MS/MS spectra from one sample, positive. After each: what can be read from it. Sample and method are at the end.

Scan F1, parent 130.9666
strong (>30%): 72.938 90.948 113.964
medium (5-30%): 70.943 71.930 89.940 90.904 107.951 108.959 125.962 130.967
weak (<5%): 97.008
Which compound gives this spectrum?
Reads as inorganic or metal-containing ion. Confidence 0.80. Elutes at 8.2 min.

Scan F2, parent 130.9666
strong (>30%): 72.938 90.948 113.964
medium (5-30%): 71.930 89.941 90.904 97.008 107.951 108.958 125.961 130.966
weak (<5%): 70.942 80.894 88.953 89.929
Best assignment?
Reads as inorganic or metal-containing ion. Confidence 0.80. Elutes at 8.7 min.

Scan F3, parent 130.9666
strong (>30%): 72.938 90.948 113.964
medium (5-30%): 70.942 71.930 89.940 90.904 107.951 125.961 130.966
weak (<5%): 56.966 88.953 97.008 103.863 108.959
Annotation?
Reads as inorganic or metal-containing ion. Confidence 0.80. Elutes at 9.2 min.

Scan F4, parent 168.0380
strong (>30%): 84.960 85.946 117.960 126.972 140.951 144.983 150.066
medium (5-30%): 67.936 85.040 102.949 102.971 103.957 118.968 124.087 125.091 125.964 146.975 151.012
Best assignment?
Reads as inorganic or metal-containing ion. Confidence 0.80. Elutes at 10.4 min.

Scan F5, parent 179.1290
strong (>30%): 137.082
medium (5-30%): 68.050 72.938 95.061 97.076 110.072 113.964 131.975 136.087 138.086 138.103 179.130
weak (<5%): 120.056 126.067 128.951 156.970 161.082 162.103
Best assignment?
C9H15N4+; most likely C9H14N4 as [M+H]+. No structure assigned. Confidence 0.75. Elutes at 11.0 min.
Peak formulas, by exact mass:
- 179.130: precursor
- 162.103: C9H12N3+
- 138.103: C7H12N3+
- 137.082: C6H9N4+
- 136.087: C7H10N3+
- 120.056: C6H6N3+
- 110.072: C5H8N3+
- 97.076: C5H9N2+
- 95.061: C5H7N2+
- 68.050: C4H6N+

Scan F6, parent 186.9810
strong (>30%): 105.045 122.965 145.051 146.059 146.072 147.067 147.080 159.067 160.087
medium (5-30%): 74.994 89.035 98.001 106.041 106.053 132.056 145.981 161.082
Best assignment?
Mass differences fit CH2O2 + H2O to 122.965. No confident formula. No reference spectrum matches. Elutes at 11.2 min.

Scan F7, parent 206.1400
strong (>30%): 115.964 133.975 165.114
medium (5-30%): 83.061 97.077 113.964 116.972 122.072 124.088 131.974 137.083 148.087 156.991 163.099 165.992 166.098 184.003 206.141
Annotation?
Composition C10H16N5+; not identified further. This ion alone may not settle the call. Some main peaks are unassigned, so the spectrum may be mixed. Elutes at 11.2 min.

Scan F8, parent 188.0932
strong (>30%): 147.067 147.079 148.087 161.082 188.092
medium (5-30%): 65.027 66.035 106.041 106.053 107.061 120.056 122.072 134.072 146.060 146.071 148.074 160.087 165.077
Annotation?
Mass differences fit HCN to 161.082. Candidate ion formulas, none certain: C9H10N5+ (68% of fragment height). Under C9H10N5+: peaks explained: 161.082 C8H9N4+, 148.087 C8H10N3+, 147.067 C7H7N4+, 134.072 C7H8N3+, 122.072 C6H8N3+, 120.056 C6H6N3+, 107.061 C6H7N2+, 106.041 C5H4N3+, 66.035 C4H4N+. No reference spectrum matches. Elutes at 12.5 min.

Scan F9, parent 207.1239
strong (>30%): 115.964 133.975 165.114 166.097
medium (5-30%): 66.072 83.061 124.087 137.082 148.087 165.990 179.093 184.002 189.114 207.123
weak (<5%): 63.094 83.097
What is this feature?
Composition C10H15N4O+; not identified further. Confidence 0.95. Elutes at 12.8 min.
Peak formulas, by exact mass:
- 207.123: precursor
- 189.114: C10H13N4+
- 179.093: C8H11N4O+
- 166.097: C8H12N3O+
- 165.114: C8H13N4+
- 148.087: C8H10N3+
- 137.082: C6H9N4+
- 124.087: C6H10N3+
- 83.061: C4H7N2+

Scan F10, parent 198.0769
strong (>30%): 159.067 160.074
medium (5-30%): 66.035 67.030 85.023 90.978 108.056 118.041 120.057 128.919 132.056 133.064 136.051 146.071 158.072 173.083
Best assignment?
Mass differences fit C5H8O4 to 66.035. By mass alone: 146.071 C8H8N3+, 132.056 C7H6N3+, 118.041 C6H4N3+, 108.056 C5H6N3+, 67.030 C3H3N2+, 66.035 C4H4N+. No confident formula. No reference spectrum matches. Elutes at 13.2 min.

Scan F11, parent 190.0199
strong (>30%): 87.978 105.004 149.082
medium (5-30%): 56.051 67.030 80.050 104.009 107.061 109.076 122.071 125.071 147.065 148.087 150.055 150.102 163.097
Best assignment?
No confident formula. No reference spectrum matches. Elutes at 13.6 min.

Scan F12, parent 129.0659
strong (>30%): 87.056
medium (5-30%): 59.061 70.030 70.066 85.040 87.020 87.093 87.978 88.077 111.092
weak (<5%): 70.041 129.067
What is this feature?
C5H9N2O2+; most likely C5H8N2O2 as [M+H]+. No structure assigned. Confidence 0.77. Elutes at 13.7 min.
Peak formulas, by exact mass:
- 129.067: precursor
- 87.056: C3H7N2O+
- 87.020: C2H3N2O2+
- 85.040: C3H5N2O+
- 70.066: C4H8N+
- 70.030: C3H4NO+
- 59.061: C2H7N2+

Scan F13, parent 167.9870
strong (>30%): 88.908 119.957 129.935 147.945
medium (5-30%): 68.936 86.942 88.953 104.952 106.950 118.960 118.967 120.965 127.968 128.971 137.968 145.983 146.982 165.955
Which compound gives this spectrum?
Reads as inorganic or metal-containing ion. Confidence 0.65. Elutes at 14.1 min.

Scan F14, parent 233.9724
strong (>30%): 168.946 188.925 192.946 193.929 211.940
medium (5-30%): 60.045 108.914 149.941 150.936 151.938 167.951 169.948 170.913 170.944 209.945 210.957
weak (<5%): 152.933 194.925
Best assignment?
Reads as inorganic or metal-containing ion. Confidence 0.80. Elutes at 14.3 min.

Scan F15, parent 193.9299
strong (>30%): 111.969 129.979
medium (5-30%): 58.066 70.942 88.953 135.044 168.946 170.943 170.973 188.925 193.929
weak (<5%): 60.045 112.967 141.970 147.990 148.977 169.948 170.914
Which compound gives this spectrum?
Reads as inorganic or metal-containing ion. Confidence 0.80. Elutes at 14.3 min.

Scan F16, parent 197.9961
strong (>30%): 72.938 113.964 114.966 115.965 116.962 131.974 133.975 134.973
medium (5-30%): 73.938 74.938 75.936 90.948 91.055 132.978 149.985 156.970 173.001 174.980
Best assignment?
Reads as inorganic or metal-containing ion. Confidence 0.80. Elutes at 14.3 min.

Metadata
MS platform: Q Exactive
Run type: blank
Method: C18 RP UHPLC, Q Exactive, positive mode
Dataset: Lab Serum Samples 11122019
